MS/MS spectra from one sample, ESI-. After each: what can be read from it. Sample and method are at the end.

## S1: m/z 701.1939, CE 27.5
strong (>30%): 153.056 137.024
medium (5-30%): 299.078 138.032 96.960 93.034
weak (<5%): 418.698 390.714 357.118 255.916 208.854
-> Peaks explained: 299.078 C13H15O8-, 153.056 C8H9O3-, 137.024 C7H5O3-. Tentative composition C30H37O19-. Confidence 0.58.

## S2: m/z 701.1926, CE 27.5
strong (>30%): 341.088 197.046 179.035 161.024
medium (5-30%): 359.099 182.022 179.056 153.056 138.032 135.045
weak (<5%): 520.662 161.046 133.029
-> Tentative composition C30H37O19-. Confidence 0.73.

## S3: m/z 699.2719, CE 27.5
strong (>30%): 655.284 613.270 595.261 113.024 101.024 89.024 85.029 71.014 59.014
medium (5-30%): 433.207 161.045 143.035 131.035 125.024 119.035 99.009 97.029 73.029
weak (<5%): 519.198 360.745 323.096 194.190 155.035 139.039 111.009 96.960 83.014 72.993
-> Mass differences fit CO2 to 655.284. Assigned ions: 595.261 C26H43O15-, 101.024 C4H5O3-, 59.014 C2H3O2-. Likely formula C29H48O19 ([M-H]-, ion C29H47O19-). Confidence 0.75.

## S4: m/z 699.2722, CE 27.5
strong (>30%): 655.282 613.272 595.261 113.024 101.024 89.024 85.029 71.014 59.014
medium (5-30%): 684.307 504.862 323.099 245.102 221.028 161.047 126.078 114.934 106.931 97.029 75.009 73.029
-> Mass differences fit CO2 to 655.282, C3H2O3 to 613.272. Likely formula C29H48O19 ([M-H]-, ion C29H47O19-). Confidence 0.74.

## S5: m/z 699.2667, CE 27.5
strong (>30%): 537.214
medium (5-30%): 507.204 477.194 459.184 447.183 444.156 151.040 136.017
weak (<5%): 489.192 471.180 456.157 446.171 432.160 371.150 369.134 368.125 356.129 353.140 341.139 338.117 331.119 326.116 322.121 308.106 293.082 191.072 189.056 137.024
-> Mass differences fit C6H10O5 to 537.214. Likely formula C36H44O14 ([M-H]-, ion C36H43O14-). Confidence 0.83.

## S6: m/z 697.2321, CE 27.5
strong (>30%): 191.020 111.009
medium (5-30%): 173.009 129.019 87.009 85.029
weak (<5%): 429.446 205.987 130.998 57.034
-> By mass alone: 111.009 C5H3O3-, 87.009 C3H3O3-, 85.029 C4H5O2-.

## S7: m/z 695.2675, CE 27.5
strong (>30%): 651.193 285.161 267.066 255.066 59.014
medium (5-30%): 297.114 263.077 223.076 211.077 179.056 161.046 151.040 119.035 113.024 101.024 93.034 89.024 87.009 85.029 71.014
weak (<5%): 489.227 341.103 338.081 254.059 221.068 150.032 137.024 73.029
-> By mass alone: 113.024 C5H5O3-, 101.024 C4H5O3-, 89.024 C3H5O3-, 71.014 C3H3O2-, 59.014 C2H3O2-. Commonly read as 113.024 (hexuronic acid or hexose fragment), 89.024 (lactate), though other structures fit.

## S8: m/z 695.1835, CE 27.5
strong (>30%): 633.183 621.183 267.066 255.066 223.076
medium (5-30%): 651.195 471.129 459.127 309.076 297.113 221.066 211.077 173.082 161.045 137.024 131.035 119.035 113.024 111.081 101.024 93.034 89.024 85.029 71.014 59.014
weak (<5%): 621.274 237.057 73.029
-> Mass differences fit C2H2O3 to 621.183. Fragment formulas: 633.183 C30H33O15-, 621.183 C29H33O15-, 267.066 C16H11O4-, 255.066 C15H11O4-, 223.076 C15H11O2-, 211.077 C14H11O2-. Likely formula C31H36O18 ([M-H]-, ion C31H35O18-). Confidence 0.72.

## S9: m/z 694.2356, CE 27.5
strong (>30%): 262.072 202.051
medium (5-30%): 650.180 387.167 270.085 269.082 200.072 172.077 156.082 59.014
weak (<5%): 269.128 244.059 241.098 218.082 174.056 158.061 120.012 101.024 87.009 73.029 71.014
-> By mass alone: 156.082 C11H10N-, 59.014 C2H3O2-.

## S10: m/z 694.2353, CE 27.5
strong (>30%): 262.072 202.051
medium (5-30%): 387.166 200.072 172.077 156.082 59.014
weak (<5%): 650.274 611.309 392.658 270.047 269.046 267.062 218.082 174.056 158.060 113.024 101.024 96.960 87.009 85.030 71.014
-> By mass alone: 156.082 C11H10N-, 59.014 C2H3O2-. Ranked ion formulas (unconfirmed): C32H40NO16- (score 0.85, explains 86%). The first would be C32H41NO16 as [M-H]-.

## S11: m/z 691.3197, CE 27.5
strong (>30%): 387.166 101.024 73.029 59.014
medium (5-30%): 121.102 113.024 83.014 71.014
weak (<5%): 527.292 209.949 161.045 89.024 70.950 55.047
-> Tentative composition C32H51O16-. Confidence 0.73.

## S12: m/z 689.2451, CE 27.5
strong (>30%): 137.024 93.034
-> Assigned ions: 137.024 C7H5O3-, 93.034 C6H5O-. Likely formula C34H42O15 ([M-H]-, ion C34H41O15-). Confidence 0.76.

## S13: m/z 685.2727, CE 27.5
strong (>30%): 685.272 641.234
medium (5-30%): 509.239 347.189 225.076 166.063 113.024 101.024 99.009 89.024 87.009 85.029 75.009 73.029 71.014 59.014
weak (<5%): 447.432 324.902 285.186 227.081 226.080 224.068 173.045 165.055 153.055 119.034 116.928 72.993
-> Main product ions: 113.024 C5H5O3-, 85.029 C4H5O2-, 75.009 C2H3O3-, 59.014 C2H3O2-. Likely formula C32H46O16 ([M-H]-, ion C32H45O16-). Confidence 0.82.

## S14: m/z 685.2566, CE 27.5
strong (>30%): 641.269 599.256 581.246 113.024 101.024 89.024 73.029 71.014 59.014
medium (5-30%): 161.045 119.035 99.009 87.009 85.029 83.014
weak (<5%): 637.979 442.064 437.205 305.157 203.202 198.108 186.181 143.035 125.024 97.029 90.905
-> Mass differences fit CO2 to 641.269, C3H2O3 to 599.256. Assigned ions: 641.269 C27H45O17-, 59.014 C2H3O2-. Likely formula C28H46O19 ([M-H]-, ion C28H45O19-). Confidence 0.74.

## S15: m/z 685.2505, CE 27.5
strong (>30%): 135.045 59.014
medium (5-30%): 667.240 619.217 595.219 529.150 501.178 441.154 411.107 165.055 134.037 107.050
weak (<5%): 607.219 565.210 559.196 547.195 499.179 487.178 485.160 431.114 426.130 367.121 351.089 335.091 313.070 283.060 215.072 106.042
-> Mass differences fit H2O to 667.240. Fragments: 667.240 C35H39O13-, 135.045 C8H7O2-, 107.050 C7H7O-, 59.014 C2H3O2-. Tentative composition C35H41O14-. Confidence 0.84.

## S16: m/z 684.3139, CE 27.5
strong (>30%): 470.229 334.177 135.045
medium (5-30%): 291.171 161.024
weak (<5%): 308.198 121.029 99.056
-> Ranked ion formulas (unconfirmed): C35H46N3O11- (score 0.26, explains 93%).

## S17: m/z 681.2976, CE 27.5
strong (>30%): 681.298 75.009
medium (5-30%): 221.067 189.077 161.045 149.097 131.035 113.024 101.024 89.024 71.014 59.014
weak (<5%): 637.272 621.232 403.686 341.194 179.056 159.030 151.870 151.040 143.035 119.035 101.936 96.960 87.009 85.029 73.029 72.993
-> Tentative composition C30H49O17-. Confidence 0.60.

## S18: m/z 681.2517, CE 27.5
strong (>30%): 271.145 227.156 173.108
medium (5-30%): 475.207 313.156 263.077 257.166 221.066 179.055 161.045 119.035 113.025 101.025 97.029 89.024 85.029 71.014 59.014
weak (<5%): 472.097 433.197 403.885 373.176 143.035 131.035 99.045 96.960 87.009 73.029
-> By mass alone: 173.108 C11H13N2-, 113.025 C5H5O3-, 89.024 C3H5O3-, 71.014 C3H3O2-, 59.014 C2H3O2-. Commonly read as 113.025 (hexuronic acid or hexose fragment), 89.024 (lactate), though other structures fit.

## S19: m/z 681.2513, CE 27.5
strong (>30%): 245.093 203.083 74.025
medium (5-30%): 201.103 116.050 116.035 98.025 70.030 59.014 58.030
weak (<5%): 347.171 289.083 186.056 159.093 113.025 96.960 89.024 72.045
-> Ranked ion formulas (unconfirmed): C31H41N2O15- (score 0.68, explains 91%). The first would be C31H42N2O15 as [M-H]-. Under C31H41N2O15-: assigned ions: 245.093 C13H13N2O3-, 203.083 C11H11N2O2-, 74.025 C2H4NO2-.

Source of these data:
Organism listed for the study: Selaginella moellendorffii
MS platform: Q Exactive
Study: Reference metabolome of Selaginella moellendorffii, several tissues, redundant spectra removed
